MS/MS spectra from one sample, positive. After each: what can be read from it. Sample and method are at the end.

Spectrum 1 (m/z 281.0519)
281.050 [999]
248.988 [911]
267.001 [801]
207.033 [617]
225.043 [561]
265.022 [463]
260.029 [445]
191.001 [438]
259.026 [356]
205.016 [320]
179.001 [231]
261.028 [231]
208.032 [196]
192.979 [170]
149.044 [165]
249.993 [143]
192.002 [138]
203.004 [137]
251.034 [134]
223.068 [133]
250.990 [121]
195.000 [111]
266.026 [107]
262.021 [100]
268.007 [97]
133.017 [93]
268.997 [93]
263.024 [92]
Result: Neutral losses: C6H6 to 203.004. No confident formula. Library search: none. Eluted at 6.3 min.

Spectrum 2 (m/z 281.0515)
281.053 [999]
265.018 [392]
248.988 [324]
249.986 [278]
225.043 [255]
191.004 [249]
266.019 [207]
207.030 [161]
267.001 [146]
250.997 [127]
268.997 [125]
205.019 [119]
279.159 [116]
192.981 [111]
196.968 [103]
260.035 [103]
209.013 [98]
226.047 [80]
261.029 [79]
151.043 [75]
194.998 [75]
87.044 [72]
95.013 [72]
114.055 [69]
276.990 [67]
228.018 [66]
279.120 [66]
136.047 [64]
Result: By mass alone: 114.055 C5H8NO2+, 95.013 C5H3O2+, 87.044 C4H7O2+. No confident formula. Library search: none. Eluted at 6.3 min.

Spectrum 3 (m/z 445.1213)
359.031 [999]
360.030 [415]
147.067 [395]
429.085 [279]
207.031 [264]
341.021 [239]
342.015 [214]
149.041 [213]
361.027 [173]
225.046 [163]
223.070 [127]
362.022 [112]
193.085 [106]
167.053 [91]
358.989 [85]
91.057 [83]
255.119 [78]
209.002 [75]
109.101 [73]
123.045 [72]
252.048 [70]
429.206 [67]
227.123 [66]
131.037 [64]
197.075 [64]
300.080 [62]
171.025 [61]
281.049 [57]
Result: Tentative composition C23H20F3N2O2S+. This ion alone may not settle the call. Eluted at 6.3 min.

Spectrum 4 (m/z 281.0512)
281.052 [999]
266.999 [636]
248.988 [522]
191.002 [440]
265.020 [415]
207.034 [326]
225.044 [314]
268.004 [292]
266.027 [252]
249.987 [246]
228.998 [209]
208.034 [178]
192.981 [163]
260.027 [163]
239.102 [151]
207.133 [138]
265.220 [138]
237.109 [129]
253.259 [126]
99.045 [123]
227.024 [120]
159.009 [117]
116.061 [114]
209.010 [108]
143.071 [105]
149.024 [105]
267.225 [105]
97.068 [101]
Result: No confident formula. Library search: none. Eluted at 6.4 min.

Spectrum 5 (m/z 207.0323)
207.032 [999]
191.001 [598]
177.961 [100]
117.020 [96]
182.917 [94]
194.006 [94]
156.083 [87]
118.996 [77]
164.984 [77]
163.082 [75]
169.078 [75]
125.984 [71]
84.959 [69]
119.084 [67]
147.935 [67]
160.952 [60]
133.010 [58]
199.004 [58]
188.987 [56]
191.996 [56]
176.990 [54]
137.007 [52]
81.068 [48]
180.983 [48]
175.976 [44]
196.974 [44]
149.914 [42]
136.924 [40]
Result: Tentative composition C11H5FN2Na+. Possibly formed in the source. Eluted at 6.4 min.

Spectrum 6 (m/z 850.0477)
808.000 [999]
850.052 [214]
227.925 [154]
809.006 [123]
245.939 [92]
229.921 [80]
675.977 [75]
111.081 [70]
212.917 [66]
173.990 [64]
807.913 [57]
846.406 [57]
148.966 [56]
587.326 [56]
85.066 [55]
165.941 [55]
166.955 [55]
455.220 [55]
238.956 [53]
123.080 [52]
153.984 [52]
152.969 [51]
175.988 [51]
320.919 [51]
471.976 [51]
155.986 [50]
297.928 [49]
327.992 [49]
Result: Neutral losses: C3H6 to 808.000. By mass alone: 111.081 C7H11O+, 85.066 C5H9O+. No confident formula. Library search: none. Eluted at 6.4 min.

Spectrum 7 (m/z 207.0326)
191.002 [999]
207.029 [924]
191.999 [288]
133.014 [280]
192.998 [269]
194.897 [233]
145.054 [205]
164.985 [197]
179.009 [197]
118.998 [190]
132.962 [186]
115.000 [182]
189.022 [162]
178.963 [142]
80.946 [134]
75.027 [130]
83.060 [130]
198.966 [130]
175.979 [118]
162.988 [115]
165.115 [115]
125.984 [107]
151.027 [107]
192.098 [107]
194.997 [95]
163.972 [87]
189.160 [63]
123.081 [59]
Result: Neutral losses: H2O to 189.022, C3H6 to 164.985. No confident formula. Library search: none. Eluted at 6.4 min.

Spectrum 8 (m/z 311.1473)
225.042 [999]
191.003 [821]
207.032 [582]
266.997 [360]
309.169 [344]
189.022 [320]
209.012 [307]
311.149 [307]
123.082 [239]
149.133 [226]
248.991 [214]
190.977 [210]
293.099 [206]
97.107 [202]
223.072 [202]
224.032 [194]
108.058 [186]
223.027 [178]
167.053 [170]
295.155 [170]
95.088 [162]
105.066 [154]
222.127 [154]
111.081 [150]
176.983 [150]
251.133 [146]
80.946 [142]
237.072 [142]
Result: By mass alone: 149.133 C11H17+, 105.066 C3H9N2O2+. No confident formula. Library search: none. Eluted at 6.4 min.

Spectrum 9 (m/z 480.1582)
223.064 [999]
207.034 [874]
225.043 [632]
281.051 [401] (C16H7F2N2O+ (loss of C7H18FNO2S))
297.086 [369]
299.069 [344]
149.043 [327] (C6H10FOS+)
226.041 [277]
123.042 [248] (C5H6F3+)
208.034 [209]
355.063 [196]
300.062 [192]
209.028 [146] (C10H9O3S+)
167.057 [144]
266.997 [144]
477.283 [136]
237.130 [131]
191.003 [121] (C9H5NO2S+•)
324.985 [106]
359.029 [102]
371.099 [100]
282.054 [96]
371.063 [83]
411.087 [83]
209.077 [81]
249.157 [79]
164.986 [77]
133.014 [73]
Result: Tentative composition C23H25F3N3O3S+. This ion alone may not settle the call. Eluted at 6.5 min.

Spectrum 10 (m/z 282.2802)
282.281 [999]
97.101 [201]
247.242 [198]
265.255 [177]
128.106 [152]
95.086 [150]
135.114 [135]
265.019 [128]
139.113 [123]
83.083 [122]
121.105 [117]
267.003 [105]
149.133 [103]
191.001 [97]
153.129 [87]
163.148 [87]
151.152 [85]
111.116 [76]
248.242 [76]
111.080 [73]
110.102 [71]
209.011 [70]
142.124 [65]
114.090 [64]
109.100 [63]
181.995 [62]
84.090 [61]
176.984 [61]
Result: Probably FA 18:1 amide, C18H35NO, as [M+H]+. Eluted at 6.5 min.

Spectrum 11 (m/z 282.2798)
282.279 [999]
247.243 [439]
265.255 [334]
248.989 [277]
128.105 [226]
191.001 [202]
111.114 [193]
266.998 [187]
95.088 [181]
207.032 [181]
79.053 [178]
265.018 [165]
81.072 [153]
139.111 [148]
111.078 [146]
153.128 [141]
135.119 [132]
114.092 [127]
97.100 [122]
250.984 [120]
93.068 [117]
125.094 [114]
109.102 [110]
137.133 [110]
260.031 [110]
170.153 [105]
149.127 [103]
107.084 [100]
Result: The ion is C18H36NO+. Eluted at 6.5 min.

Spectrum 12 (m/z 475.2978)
363.173 [999] (C20H28O4P+ (loss of C8H16))
251.047 [931] (C12H12O4P+)
419.234 [271] (C24H36O4P+ (loss of C4H8))
364.178 [234]
307.110 [131] (C16H20O4P+ (loss of C12H24))
207.029 [110]
475.299 [98] (C28H44O4P+ precursor)
209.013 [78]
252.051 [72]
225.043 [61]
420.239 [60]
308.116 [54]
365.194 [51]
472.213 [51]
281.056 [50]
152.063 [46]
379.133 [44]
165.055 [43]
138.023 [37]
209.078 [36]
309.137 [36]
360.236 [34]
427.051 [32]
Result: Ion C28H44O4P+, likely [M+H]+ of C28H43O4P; structure open. Class: Organic phosphoric acids and derivatives. Eluted at 6.5 min.
Structure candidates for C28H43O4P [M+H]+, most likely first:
  bis(2,4-ditert-butylphenyl) hydrogen phosphate, CC(C)(C)c1ccc(OP(=O)(O)Oc2ccc(C(C)(C)C)cc2C(C)(C)C)c(C(C)(C)C)c1 30%
  bis(2,6-ditert-butylphenyl) hydrogen phosphate, CC(C)(C)c1cccc(C(C)(C)C)c1OP(=O)(O)Oc1c(C(C)(C)C)cccc1C(C)(C)C 7%
  CC(C)(C)CC(C)(C)c1ccc(OP(=O)(O)Oc2ccc(C(C)(C)CC(C)(C)C)cc2)cc1 4%
  bis(3,5-ditert-butylphenyl) hydrogen phosphate, CC(C)(C)c1cc(OP(=O)(O)Oc2cc(C(C)(C)C)cc(C(C)(C)C)c2)cc(C(C)(C)C)c1 3%
  none of these 56%

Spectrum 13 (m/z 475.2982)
363.175 [999] (C20H28O4P+ (loss of C8H16))
251.048 [920] (C12H12O4P+)
419.236 [354] (C24H36O4P+ (loss of C4H8))
307.111 [309] (C16H20O4P+ (loss of C12H24))
207.031 [170]
475.301 [152] (C28H44O4P+ precursor)
364.177 [115]
308.111 [99]
190.998 [86]
175.016 [82] (C6H8O4P+)
195.098 [76]
147.121 [74]
149.042 [68]
445.080 [64]
421.247 [60]
281.069 [58]
130.984 [56]
309.116 [56]
381.191 [56]
280.020 [54]
123.119 [53]
182.975 [53]
473.356 [53]
123.079 [52]
473.275 [52]
283.034 [51]
252.051 [49]
193.013 [48]
Result: Ion C28H44O4P+, likely [M+H]+ of C28H43O4P; structure open. Eluted at 6.6 min.
Structure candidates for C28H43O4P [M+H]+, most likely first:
  bis(2,4-ditert-butylphenyl) hydrogen phosphate, CC(C)(C)c1ccc(OP(=O)(O)Oc2ccc(C(C)(C)C)cc2C(C)(C)C)c(C(C)(C)C)c1 30%
  bis(2,6-ditert-butylphenyl) hydrogen phosphate, CC(C)(C)c1cccc(C(C)(C)C)c1OP(=O)(O)Oc1c(C(C)(C)C)cccc1C(C)(C)C 7%
  CC(C)(C)CC(C)(C)c1ccc(OP(=O)(O)Oc2ccc(C(C)(C)CC(C)(C)C)cc2)cc1 4%
  bis(3,5-ditert-butylphenyl) hydrogen phosphate, CC(C)(C)c1cc(OP(=O)(O)Oc2cc(C(C)(C)C)cc(C(C)(C)C)c2)cc(C(C)(C)C)c1 3%
  none of these 56%

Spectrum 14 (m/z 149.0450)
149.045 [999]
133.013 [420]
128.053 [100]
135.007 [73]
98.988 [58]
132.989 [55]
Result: Tentative composition C6H13S2+. A better scan would help confirm this. Eluted at 6.6 min.

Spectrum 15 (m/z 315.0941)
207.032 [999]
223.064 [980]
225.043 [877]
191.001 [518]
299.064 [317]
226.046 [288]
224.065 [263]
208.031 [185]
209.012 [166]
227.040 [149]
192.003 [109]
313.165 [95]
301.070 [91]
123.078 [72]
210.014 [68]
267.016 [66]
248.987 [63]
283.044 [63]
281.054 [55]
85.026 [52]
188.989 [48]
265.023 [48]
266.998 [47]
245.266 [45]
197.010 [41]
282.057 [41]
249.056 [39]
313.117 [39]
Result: Likely siloxane background ion. Eluted at 6.6 min.

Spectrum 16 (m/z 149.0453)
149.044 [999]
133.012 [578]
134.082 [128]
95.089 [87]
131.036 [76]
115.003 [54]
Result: Tentative composition C6H13S2+. A better scan would help confirm this. Eluted at 6.6 min.

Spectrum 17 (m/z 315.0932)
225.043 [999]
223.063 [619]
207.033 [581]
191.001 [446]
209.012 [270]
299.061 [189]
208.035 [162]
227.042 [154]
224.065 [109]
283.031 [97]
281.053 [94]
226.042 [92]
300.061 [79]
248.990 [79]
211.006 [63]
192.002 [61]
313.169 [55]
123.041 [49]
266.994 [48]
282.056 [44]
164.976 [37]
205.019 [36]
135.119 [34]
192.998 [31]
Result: Likely siloxane background ion. Eluted at 6.7 min.

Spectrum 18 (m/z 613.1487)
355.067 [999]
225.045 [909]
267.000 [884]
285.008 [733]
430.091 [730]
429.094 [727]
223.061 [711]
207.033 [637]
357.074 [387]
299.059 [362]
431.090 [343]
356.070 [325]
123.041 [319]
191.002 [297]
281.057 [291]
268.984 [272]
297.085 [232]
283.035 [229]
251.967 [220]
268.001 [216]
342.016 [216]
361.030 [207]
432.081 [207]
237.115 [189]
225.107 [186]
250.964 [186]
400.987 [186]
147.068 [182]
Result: Likely siloxane background ion. Eluted at 6.8 min.

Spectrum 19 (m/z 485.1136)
485.112 [999] (C23H21F3N2NaO3S+ precursor)
301.055 [47]
123.040 [46]
207.030 [46]
183.062 [41]
161.083 [37] (C10H11NO+•)
483.213 [36]
223.096 [35]
231.055 [35]
234.044 [31]
137.053 [31] (C4H7F2N2O+)
282.063 [31]
117.068 [30]
263.121 [30]
278.183 [30]
319.218 [30]
109.099 [29]
266.035 [29]
121.063 [28] (C6H10NaO+)
188.990 [28]
193.086 [28]
228.040 [28]
224.064 [27]
268.992 [27]
295.115 [27]
340.133 [27]
456.034 [27]
483.307 [27]
Result: Tentative composition C23H21F3N2NaO3S+. This ion alone may not settle the call. Eluted at 6.8 min.

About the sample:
Species: Eggerthella lenta
Mass spectrometer: maXis
Preparation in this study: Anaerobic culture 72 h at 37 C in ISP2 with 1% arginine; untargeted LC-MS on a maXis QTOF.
Run details: time: 72 h; strain: A2; setting: anaerobic, 37 C; medium: ISP2 with 1% arginine; method: maXis
Project: UCSF E lenta cultures of 30 isolates
MassIVE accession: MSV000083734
